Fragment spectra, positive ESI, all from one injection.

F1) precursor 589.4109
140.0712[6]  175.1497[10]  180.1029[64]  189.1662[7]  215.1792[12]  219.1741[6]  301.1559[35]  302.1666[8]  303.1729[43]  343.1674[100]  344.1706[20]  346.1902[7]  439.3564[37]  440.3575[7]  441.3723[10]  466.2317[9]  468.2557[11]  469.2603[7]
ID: Best ion formula, uncertain: C35H57O7+. A better scan would help confirm this. Much of the strong signal is not assigned to this ion. Elutes at 276 s.

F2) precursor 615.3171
180.1029[12](C10H14NO2+)  202.0854[42]  303.1727[9]  313.1537[55]  314.1545[13]  325.1530[35]  326.1548[6]  347.1284[6]  395.2270[5]  396.2322[4]  413.2382[12]  414.2456[4](C28H32NO2+)  490.2262[6](C29H32NO6+)  493.1966[6]  511.2068[10]  529.2189[4]  613.3046[9]  615.3160[100](C33H44N4NaO6+ (precursor))
ID: [M+Na]+ of C33H44N4O6; best candidate, uncertain: Urobilinogen, CCC1=C(C)C(Cc2[nH]c(Cc3[nH]c(CC4NC(=O)C(C)=C4CC)c(C)c3CCC(=O)O)c(CCC(=O)O)c2C)NC1=O. Likely class: Tetrapyrroles and derivatives. (p = 0.64). Elutes at 280 s.
Candidates for C33H44N4O6 [M+Na]+, with the chance of each: Urobilinogen, CCC1=C(C)C(Cc2[nH]c(Cc3[nH]c(CC4NC(=O)C(C)=C4CC)c(C)c3CCC(=O)O)c(CCC(=O)O)c2C)NC1=O 0.64; CCC1=C(C)C(Cc2[nH]c(Cc3[nH]c(CC4NC(=O)C(CC)=C4C)c(C)c3CCC(=O)O)c(CCC(=O)O)c2C)NC1=O 0.09; none of these 0.27

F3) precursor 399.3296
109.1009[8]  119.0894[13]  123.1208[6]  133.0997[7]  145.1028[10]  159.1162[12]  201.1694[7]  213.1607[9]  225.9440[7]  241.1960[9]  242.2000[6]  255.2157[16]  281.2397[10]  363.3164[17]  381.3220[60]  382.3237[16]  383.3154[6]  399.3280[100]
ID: The ion is C27H43O2+. A better scan would help confirm this. Elutes at 280 s.

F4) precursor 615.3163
146.0595[11]  161.1324[6](C12H17+)  190.0884[7]  190.9543[7]  202.0831[34]  303.1723[7]  313.1532[59]  314.1579[19]  325.1508[20]  367.1656[6]  395.2239[7]  413.2378[28]  431.2493[7]  493.1792[6]  511.2032[20]  512.2124[8]  529.2136[11]  615.3201[100](C33H44N4NaO6+ (precursor))
ID: [M+Na]+ of C33H44N4O6; best candidate, uncertain: Urobilinogen, CCC1=C(C)C(Cc2[nH]c(Cc3[nH]c(CC4NC(=O)C(C)=C4CC)c(C)c3CCC(=O)O)c(CCC(=O)O)c2C)NC1=O. (p = 0.61). Elutes at 282 s.
Candidates for C33H44N4O6 [M+Na]+, with the chance of each: Urobilinogen, CCC1=C(C)C(Cc2[nH]c(Cc3[nH]c(CC4NC(=O)C(C)=C4CC)c(C)c3CCC(=O)O)c(CCC(=O)O)c2C)NC1=O 0.61; CCC1=C(C)C(Cc2[nH]c(Cc3[nH]c(CC4NC(=O)C(CC)=C4C)c(C)c3CCC(=O)O)c(CCC(=O)O)c2C)NC1=O 0.07; none of these 0.32

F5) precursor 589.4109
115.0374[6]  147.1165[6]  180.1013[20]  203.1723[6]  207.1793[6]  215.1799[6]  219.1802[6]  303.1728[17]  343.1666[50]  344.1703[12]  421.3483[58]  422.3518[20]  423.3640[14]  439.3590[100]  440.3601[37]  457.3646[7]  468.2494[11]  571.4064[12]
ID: The ion is C35H57O7+. A better scan would help confirm this. Elutes at 289 s.

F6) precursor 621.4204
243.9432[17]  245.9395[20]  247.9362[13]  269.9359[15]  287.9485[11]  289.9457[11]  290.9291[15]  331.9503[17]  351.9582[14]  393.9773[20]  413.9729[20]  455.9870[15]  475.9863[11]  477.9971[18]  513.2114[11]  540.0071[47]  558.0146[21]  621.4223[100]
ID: The ion is C30H62NaO11+. This ion alone may not settle the call. Much of the strong signal is not assigned to this ion. Elutes at 290 s.

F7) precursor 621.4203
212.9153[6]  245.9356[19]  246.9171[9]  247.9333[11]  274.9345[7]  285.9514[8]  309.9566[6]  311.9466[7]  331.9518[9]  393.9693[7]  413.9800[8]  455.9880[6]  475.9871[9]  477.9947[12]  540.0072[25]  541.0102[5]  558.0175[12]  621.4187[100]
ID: The ion is C30H62NaO11+. This ion alone may not settle the call. Elutes at 291 s.

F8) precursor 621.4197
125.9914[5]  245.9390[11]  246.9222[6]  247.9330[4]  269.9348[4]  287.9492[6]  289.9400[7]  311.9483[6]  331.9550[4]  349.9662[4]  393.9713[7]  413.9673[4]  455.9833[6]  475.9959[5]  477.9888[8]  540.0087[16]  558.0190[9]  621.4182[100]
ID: The ion is C30H62NaO11+. This ion alone may not settle the call. Elutes at 292 s.

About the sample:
Species: Homo sapiens
MS platform: impact
Time: day 2
Material: feces
Clinical group: healthy
Extract: ethanol-water (9:1)
Method: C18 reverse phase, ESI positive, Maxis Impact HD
Study: Malawi Legume Study
Repository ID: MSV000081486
